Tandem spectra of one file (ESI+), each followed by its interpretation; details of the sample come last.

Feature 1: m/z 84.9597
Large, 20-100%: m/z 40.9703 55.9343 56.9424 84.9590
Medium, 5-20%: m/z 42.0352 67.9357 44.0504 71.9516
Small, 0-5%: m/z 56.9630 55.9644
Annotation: Likely inorganic or metal-containing ion.

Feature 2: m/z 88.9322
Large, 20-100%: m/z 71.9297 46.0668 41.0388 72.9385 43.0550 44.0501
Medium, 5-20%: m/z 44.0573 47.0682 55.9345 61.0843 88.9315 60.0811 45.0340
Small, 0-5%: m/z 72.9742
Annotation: Reads as iron adduct ion (FeHO2+).

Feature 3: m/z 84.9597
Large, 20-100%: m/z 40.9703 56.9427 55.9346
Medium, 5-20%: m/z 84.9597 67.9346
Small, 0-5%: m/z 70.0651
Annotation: Likely inorganic or metal-containing ion.

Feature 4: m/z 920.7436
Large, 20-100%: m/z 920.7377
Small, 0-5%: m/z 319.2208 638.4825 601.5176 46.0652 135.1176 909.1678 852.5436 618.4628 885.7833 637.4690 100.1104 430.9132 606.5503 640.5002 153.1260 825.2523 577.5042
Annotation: Small ions: 135.1176 C10H15+, 46.0652 C2H8N+. No formula scored well. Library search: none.

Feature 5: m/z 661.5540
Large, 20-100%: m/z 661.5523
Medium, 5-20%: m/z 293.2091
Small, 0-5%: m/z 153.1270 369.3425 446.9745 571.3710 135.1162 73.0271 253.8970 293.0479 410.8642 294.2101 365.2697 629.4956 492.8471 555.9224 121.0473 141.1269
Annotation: Small ions: 135.1162 C10H15+, 73.0271 C3H5O2+. No formula scored well. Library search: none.

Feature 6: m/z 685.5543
Large, 20-100%: m/z 685.5520 [precursor]
Medium, 5-20%: m/z 317.2075 [C18H30NaO3+]
Small, 0-5%: m/z 318.2103
Annotation: Probably CE 18:3;O, C45H74O3, as [M+Na]+.

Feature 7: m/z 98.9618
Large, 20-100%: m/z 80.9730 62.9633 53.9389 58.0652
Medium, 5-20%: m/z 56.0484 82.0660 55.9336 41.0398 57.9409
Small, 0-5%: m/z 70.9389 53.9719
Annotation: Likely inorganic or metal-containing ion.

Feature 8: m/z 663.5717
Large, 20-100%: m/z 369.3496 [C27H45+] 277.2151 [C18H29O2+]
Medium, 5-20%: m/z 161.1333 [C12H17+] 81.0707 [C6H9+] 179.1423 [C12H19O+] 295.2243 [C18H31O3+] 370.3548 107.0861 [C8H11+] 259.2378
Small, 0-5%: m/z 175.1492 95.0848 [C7H11+] 147.1160 [C11H15+] 243.2075 203.1770 273.2568 [C20H33+] 133.1010 233.2271 71.0861
Annotation: Ion C45H75O3+, likely [M+H]+ of C45H74O3; structure open. Class: Steroids and steroid derivatives.
Structure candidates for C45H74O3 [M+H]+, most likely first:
  CCCCCc1oc(CCCCCCC(=O)OC2CCC3(C)C(=CCC4C3CCC3(C)C(C(C)CCCC(C)C)CCC43)C2)c(C)c1C, p=0.14
  not listed, p=0.86

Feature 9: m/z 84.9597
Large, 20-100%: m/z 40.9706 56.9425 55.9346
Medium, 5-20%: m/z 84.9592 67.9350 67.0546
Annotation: Likely inorganic or metal-containing ion.

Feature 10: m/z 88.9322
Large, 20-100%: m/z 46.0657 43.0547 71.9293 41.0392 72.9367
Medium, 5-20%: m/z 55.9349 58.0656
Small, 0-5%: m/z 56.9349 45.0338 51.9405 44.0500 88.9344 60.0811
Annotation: Reads as iron adduct ion (FeHO2+).

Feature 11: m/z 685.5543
Large, 20-100%: m/z 685.5533 [precursor]
Medium, 5-20%: m/z 317.2072 [C18H30NaO3+]
Small, 0-5%: m/z 318.2081
Annotation: Probably CE 18:3;O, C45H74O3, as [M+Na]+.

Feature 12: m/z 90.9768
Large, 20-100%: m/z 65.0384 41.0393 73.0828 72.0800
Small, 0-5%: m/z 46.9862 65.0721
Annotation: No formula scored well. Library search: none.

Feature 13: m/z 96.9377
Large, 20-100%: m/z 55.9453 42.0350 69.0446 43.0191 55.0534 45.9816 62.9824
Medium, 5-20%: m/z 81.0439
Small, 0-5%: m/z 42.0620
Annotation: No formula scored well. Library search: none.

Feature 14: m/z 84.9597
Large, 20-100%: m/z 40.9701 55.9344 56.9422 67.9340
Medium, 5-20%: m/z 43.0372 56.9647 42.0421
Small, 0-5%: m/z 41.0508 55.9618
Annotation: Likely inorganic or metal-containing ion.

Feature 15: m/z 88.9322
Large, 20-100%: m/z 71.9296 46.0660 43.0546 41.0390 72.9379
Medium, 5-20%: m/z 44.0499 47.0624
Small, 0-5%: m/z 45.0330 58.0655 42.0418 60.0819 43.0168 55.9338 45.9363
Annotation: Reads as iron adduct ion (FeHO2+).

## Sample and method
Organism or sample type: Homo sapiens
MS platform: 6545 Q-TOF LC/MS
Dataset: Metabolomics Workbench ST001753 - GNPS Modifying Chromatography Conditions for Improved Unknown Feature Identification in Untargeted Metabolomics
